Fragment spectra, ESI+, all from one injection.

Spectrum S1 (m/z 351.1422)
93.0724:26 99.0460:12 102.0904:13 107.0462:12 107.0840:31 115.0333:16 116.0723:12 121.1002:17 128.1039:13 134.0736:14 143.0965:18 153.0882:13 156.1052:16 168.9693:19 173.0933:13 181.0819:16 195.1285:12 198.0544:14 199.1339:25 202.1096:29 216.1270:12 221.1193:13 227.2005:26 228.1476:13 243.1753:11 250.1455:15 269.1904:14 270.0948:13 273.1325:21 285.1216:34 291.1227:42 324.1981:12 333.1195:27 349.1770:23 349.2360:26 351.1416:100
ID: Best ion formula, uncertain: C16H24NaO7+. This scan alone may not settle the call. Some main peaks are unassigned, so the spectrum may be mixed. It comes off at 174 s.

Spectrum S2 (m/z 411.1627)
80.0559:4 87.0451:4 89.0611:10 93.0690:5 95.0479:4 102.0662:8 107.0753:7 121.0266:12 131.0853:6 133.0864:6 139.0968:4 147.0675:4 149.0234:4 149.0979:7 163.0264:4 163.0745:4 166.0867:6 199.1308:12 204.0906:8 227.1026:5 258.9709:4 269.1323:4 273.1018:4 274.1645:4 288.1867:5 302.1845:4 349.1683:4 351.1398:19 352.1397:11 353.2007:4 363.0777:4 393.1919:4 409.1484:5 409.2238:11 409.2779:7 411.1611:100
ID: Best ion formula, uncertain: C18H28NaO9+. This scan alone may not settle the call. It comes off at 175 s.

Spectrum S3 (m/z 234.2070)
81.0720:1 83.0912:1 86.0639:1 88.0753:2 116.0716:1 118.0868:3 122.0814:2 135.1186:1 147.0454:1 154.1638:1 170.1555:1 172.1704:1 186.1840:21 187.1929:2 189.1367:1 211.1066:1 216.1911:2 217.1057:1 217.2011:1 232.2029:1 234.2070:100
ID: Ion formula C12H28NO3+; adduct and structure open. This scan alone may not settle the call. It comes off at 176 s.

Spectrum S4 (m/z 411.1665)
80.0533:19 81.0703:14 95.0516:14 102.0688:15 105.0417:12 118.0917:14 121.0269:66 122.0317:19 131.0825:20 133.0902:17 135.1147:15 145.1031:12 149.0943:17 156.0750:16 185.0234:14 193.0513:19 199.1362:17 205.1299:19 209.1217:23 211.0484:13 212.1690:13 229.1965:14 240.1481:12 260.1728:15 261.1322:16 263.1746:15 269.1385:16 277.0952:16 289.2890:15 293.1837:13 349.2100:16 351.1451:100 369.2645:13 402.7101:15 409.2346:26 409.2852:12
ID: Losses from the precursor: C2H4O2 to 351.1451. Low-mass fragments fit 81.0703 C6H9+. It comes off at 176 s.

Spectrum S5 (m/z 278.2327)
85.0652:4[C5H9O+] 88.0763:8[C4H10NO+] 89.0604:2 99.0439:2[C5H7O2+] 99.0823:3 117.0664:2 118.0843:4 124.1181:2 132.0994:9 147.0431:2 162.1122:2[C7H16NO3+] 166.1121:2 171.1278:2 186.1855:33[C11H24NO+ (loss of C3H8O3)] 187.1549:2 187.1897:7 189.1037:2 214.1767:2 215.1286:3 216.1201:1 223.1143:2 230.2130:14[C13H28NO2+ (loss of CH4O2)] 231.2125:2 234.1479:2 250.2130:2 259.2068:2 260.2227:2[C14H30NO3+ (loss of H2O)] 265.1034:2 268.1389:2 278.2325:100[precursor]
ID: Likely formula C14H31NO4 ([M+H]+, ion C14H32NO4+). Likely class: Organonitrogen compounds. This scan alone may not settle the call. It comes off at 177 s.
Chance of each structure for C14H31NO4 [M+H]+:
- 17% CCCCCCCC[N+]([O-])(CCO)CCOCCO (in silico)
- 3% 3-[2,3-dihydroxypropyl(octyl)amino]propane-1,2-diol, CCCCCCCCN(CC(O)CO)CC(O)CO
- 80% not listed

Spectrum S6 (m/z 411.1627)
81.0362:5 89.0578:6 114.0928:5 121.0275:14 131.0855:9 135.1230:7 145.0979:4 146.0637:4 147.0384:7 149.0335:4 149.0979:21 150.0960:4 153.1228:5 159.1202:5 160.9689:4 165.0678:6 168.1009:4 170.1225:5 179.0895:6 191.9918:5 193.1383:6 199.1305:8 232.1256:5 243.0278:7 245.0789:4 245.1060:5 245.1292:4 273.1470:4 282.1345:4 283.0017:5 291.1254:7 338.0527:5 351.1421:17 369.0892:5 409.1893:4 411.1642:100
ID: Best ion formula, uncertain: C18H28NaO9+. This scan alone may not settle the call. It comes off at 177 s.

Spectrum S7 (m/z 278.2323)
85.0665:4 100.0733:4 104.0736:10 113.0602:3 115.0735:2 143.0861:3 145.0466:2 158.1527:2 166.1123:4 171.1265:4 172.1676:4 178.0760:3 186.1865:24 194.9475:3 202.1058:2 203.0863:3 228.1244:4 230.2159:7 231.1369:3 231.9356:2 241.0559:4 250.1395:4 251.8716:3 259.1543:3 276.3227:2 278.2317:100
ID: Ion formula C14H32NO4+; adduct and structure open. This scan alone may not settle the call. It comes off at 178 s.

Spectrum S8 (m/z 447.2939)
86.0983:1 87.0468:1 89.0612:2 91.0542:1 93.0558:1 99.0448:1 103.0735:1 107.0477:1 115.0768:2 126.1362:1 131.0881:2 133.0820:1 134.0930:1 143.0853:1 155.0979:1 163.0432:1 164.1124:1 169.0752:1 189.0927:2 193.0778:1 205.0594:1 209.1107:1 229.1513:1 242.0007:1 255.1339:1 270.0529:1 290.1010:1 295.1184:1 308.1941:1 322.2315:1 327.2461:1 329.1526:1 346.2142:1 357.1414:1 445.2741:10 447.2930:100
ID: Best ion formula, uncertain: C21H44NaO8+. This ion alone may not settle the call. It comes off at 179 s.

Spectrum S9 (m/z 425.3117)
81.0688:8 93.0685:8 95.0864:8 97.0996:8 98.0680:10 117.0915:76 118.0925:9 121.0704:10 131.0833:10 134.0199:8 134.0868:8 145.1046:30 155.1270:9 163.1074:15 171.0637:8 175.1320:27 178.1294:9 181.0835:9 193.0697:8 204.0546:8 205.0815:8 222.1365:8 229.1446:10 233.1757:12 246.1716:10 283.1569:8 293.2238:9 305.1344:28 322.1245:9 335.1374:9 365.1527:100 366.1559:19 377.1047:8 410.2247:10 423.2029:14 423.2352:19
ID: Best ion formula, uncertain: C21H45O8+. It comes off at 179 s.

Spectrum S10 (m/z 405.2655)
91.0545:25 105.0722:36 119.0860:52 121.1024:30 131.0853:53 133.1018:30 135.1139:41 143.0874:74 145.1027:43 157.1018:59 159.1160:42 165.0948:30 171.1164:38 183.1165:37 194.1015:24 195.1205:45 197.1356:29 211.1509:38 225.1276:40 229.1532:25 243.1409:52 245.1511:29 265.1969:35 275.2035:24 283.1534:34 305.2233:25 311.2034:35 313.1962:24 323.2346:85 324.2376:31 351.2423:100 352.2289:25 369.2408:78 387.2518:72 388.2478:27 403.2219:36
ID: Ion formula C24H37O5+; adduct and structure open. This scan alone may not settle the call. Some main peaks are unassigned, so the spectrum may be mixed. It comes off at 181 s.

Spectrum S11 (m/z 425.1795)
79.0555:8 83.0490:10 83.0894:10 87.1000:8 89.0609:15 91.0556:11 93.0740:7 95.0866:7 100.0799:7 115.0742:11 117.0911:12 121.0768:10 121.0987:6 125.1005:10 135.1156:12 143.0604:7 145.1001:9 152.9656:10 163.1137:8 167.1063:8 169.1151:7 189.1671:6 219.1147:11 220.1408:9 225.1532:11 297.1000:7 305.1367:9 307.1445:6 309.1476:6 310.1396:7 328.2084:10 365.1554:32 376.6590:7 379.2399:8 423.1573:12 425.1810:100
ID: Best ion formula, uncertain: C19H30NaO9+. This scan alone may not settle the call. It comes off at 181 s.

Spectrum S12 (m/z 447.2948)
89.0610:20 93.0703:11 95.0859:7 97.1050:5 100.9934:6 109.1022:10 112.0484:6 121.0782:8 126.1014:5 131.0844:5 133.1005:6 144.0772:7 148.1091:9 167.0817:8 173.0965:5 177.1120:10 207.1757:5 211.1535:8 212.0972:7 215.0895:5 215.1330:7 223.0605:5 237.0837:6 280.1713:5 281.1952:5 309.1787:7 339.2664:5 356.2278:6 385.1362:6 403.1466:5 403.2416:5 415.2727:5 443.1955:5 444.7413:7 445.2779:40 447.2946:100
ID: Low-mass fragments fit 109.1022 C8H13+, 95.0859 C7H11+, 93.0703 C7H9+. It comes off at 181 s.

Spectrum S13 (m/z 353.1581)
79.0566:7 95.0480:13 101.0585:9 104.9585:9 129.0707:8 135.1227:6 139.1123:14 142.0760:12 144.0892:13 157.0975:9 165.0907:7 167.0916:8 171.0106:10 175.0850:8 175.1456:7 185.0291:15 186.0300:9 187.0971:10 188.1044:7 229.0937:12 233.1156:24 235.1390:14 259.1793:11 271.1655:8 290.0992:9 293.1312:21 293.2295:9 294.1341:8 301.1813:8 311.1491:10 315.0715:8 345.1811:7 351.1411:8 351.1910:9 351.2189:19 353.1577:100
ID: Best ion formula, uncertain: C16H26NaO7+. This scan alone may not settle the call. It comes off at 182 s.

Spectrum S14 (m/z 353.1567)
91.0530:3 93.0715:3 97.0635:4[C4H10NaO+] 107.0863:4[C8H11+] 123.0795:3 133.0990:3 137.1291:2 147.1195:4 151.1139:6 159.1170:3[C12H15+] 161.1337:3[C12H17+] 164.1052:2 166.0605:2 169.0771:3 171.1189:3 175.1194:5 185.0266:4 211.1316:5[C10H20NaO3+] 216.0871:2 227.1784:2 228.1846:3 233.1174:8[C14H17O3+] 238.1201:4[C13H18O4+•] 247.1630:3 250.1577:6[C15H22O3+•] 284.1122:3 285.1111:3 293.1375:34[C14H22NaO5+ (loss of C2H4O2)] 294.1445:4 333.1987:3 335.2338:3 336.1717:3 351.1415:3 351.1785:8 351.2120:18 353.1577:100[precursor]
ID: Best ion formula, uncertain: C16H26NaO7+. It comes off at 183 s.

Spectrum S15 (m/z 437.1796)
91.0524:3 92.0584:2 97.1046:2 105.0696:2[C8H9+] 117.0694:9[C9H9+] 126.0942:2 130.0683:6 133.1022:7[C10H13+] 142.0781:6[C11H10+•] 147.1150:3 155.1082:3 157.0999:3 175.1119:11[C12H15O+] 176.1226:3 183.1371:2[C9H20NaO2+] 201.0189:2 210.0657:3 213.1584:2 235.1327:17[C14H19O3+] 236.1413:2 239.1470:2 247.8623:2 261.0786:2 285.1758:4 296.1580:3 299.1456:2[C13H24NaO6+] 315.1634:2 317.1412:9[C18H21O5+] 331.2213:3 355.1211:2 369.2014:2 377.1567:39[C18H26NaO7+ (loss of C2H4O2)] 378.1603:9 379.1815:2 435.2353:3 437.1796:100[precursor]
ID: Likely formula C20H30O9 ([M+Na]+, ion C20H30NaO9+). Likely class: Carboxylic acids and derivatives. This scan alone may not settle the call. It comes off at 183 s.
Chance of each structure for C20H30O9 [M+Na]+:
- 10% C=C(CCOC(C)=O)CC1CC(OC(C)=O)C(OC(C)=O)C(CCOC(C)=O)O1
- 8% CC(=O)OC(C)CC(CC(CC1CC2CC(CC(=O)O2)O1)OC(C)=O)OC(C)=O (in silico)
- 5% CC(=O)OC(C)CC(CC(CC1CC(OC(C)=O)C=CO1)OC(C)=O)OC(C)=O (in silico)
- 3% C=CC(CC(COC(C)=O)OC(C)=O)OC(C=C)CC(COC(C)=O)OC(C)=O
- 74% not listed

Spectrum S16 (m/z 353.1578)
93.0709:5[C7H9+] 99.0837:7 105.0459:5 105.0710:13[C8H9+] 117.0686:5 121.1027:9 129.0701:7[C10H9+] 131.0860:5[C10H11+] 132.0827:5 133.1011:25[C10H13+] 143.0869:5[C11H11+] 145.1025:11[C11H13+] 151.1126:17[C10H15O+] 157.1086:7 159.1197:6 163.0645:5 164.1476:7 169.0280:6 175.1107:16[C10H16NaO+] 181.1207:5[C9H18NaO2+] 189.1255:6[C11H18NaO+] 195.1399:5 199.1503:6 213.0361:5 233.1161:14[C12H18NaO3+] 235.1352:33 236.1423:5[C14H20O3+•] 271.2040:6 290.9129:5 293.1362:37[C14H22NaO5+ (loss of C2H4O2)] 294.1415:10 295.1575:6 319.2348:5 331.1722:6 351.2226:15 353.1580:100[precursor]
ID: Best ion formula, uncertain: C16H26NaO7+. This scan alone may not settle the call. It comes off at 184 s.

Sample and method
Organism or sample type: Homo sapiens
Instrument: maXis
Sample: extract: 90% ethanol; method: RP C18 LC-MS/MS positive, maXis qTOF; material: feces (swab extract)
Study: AMG 500 antibiotics 09222016
Repository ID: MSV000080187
